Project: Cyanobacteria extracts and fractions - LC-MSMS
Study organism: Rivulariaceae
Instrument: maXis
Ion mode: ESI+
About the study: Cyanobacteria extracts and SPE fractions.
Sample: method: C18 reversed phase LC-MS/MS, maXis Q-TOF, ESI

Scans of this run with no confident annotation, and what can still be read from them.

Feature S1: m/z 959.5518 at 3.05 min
- 142.0623(48)
- 150.0697(115)
- 181.1131(101)
- 209.1105(388)
- 210.1160(42)
- 274.1308(69)
- 295.1546(120)
- 308.1495(371)
- 309.1514(44)
- 322.2014(64)
- 326.1609(460)
- 327.1648(76)
- 339.1851(129)
- 341.1993(91)
- 344.1755(50)
- 386.1997(1000)
- 387.2021(239)
- 388.2068(60)
- 420.1862(51)
- 439.2497(437)
- 440.2567(106)
- 499.2906(91)
- 503.2840(74)
- 504.2956(61)
- 620.3272(47)
- 644.0072(172)
- 681.4033(49)
- 699.4095(76)
- 700.4132(55)
- 800.4594(168)
- 801.4628(84)
- 842.4718(47)
- 913.5447(52) "C46H73N8O11+ (loss of CH2O2)"
- 923.5305(63)
- 941.5444(184)
- 942.5417(110)
Result: Ion formula probably C47H75N8O13+. (p = 0.53)

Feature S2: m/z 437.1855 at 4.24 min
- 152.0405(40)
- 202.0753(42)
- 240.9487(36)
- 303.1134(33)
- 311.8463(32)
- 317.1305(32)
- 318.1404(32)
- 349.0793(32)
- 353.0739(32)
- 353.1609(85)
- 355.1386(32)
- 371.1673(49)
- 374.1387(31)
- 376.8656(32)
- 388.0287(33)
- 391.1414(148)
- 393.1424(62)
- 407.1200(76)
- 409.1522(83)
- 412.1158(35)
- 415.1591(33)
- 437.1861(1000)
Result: Losses from the precursor: C2H4 to 409.1522, C2H6O to 391.1414.

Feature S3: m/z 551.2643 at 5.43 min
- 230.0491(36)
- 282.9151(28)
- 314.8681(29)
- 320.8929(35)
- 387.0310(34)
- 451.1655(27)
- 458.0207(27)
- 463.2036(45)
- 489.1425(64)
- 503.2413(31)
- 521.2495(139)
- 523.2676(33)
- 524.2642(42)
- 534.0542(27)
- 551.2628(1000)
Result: Losses from the precursor: CO to 523.2676, CH2O to 521.2495.
